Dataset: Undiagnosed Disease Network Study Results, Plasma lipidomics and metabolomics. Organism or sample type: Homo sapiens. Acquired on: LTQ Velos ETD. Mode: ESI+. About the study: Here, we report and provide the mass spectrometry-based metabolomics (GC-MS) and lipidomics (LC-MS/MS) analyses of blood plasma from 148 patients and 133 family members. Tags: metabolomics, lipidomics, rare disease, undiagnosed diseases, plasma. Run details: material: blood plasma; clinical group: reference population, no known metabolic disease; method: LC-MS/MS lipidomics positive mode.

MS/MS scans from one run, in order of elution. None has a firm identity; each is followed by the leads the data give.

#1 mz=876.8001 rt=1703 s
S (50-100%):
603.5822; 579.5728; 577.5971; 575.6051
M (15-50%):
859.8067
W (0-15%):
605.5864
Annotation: Best ion formula, uncertain: C55H106NO6+. A better scan would help confirm this.

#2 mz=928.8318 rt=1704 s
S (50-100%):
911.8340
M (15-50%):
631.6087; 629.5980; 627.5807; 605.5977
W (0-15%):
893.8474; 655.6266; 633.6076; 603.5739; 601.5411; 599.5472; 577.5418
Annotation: Best ion formula, uncertain: C59H110NO6+.
Peak formulas, by exact mass: m/z 911.8340 C59H109NO5+• | m/z 603.5739 C40H75O3+ | m/z 601.5411 C36H73O6+

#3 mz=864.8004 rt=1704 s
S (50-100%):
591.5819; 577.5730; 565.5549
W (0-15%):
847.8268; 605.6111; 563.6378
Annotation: Best ion formula, uncertain: C54H106NO6+.

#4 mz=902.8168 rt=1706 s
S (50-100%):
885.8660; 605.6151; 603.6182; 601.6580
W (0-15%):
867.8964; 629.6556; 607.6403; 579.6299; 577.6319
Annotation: Best ion formula, uncertain: C57H108NO6+. A better scan would help confirm this.

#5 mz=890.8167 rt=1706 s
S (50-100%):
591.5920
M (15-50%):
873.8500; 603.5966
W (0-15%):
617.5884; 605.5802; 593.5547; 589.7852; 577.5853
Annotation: The ion is C56H108NO6+. A better scan would help confirm this.

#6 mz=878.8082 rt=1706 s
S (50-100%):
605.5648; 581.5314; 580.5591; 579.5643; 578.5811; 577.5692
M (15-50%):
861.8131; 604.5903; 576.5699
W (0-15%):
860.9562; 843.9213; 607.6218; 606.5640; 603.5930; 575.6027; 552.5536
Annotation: Best ion formula, uncertain: C55H106NO6+. The selected precursor is its M+2 isotope peak.

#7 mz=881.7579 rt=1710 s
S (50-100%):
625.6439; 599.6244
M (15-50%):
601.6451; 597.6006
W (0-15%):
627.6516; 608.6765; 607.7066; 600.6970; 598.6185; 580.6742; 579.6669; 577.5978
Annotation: The ion is C55H102NaO6+. A better scan would help confirm this.

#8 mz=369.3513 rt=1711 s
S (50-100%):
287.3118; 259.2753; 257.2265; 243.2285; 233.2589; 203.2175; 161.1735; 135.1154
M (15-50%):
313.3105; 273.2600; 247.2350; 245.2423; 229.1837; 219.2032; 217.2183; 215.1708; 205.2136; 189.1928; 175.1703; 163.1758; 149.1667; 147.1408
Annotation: Best ion formula, uncertain: C27H45+. A better scan would help confirm this. Some main peaks are unassigned, so the spectrum may be mixed.
